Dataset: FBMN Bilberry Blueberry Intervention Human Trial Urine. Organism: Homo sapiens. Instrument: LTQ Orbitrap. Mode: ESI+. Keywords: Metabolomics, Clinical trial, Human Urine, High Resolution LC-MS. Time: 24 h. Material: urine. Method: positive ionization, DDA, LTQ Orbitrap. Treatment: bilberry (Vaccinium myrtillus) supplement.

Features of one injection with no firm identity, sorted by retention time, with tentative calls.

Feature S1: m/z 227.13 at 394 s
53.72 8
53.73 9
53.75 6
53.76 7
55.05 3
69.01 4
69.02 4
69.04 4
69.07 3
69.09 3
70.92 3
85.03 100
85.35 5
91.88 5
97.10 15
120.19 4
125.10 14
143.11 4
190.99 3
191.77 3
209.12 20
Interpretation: Likely formula C12H18O4 ([M+H]+, ion C12H19O4+). This scan alone may not settle the call.

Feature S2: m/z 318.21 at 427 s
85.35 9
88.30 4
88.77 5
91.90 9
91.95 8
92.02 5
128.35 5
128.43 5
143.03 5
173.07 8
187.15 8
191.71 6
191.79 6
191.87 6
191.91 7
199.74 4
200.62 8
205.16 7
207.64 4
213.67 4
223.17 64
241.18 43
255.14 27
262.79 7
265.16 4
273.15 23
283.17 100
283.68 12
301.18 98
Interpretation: Tentative composition C16H32NO3S+. This scan alone may not settle the call.

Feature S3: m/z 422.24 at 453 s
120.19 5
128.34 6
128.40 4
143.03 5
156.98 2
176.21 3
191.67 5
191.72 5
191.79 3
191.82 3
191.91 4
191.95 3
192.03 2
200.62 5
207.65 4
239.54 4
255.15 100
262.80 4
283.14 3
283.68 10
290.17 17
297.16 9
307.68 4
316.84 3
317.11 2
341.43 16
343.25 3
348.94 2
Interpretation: Tentative composition C25H32N3O3+. This scan alone may not settle the call.

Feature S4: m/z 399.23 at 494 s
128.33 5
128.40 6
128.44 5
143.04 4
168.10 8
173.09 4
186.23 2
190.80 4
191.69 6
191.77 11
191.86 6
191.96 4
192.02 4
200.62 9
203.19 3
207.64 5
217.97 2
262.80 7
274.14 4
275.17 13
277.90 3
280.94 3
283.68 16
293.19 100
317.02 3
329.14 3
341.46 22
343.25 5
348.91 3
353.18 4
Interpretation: Likely formula C23H30N2O4 ([M+H]+, ion C23H31N2O4+). This scan alone may not settle the call.

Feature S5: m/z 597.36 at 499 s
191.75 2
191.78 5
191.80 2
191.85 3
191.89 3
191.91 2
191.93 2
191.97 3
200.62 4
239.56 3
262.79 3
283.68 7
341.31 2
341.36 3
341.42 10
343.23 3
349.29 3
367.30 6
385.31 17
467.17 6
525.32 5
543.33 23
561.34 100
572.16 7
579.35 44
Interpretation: Tentative composition C32H53O10+. This scan alone may not settle the call.

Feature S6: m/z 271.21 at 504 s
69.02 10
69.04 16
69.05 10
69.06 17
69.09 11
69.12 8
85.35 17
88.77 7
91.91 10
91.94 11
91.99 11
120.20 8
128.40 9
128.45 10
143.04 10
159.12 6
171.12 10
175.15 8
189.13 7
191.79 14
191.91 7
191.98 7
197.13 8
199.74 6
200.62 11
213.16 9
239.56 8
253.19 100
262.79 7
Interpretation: Tentative composition C19H27O+. This scan alone may not settle the call.

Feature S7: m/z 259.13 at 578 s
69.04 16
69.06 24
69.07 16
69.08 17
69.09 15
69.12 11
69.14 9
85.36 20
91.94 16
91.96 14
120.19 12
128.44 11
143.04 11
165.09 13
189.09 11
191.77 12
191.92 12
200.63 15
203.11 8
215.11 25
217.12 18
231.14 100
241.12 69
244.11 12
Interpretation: Composition C16H19O3+; not identified further. This scan alone may not settle the call.

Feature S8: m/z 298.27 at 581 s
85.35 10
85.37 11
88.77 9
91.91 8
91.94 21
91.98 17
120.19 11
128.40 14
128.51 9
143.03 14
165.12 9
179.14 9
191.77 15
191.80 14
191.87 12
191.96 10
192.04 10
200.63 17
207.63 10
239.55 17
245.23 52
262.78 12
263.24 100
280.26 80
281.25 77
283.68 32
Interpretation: Composition C18H36NO2+; not identified further. This scan alone may not settle the call.
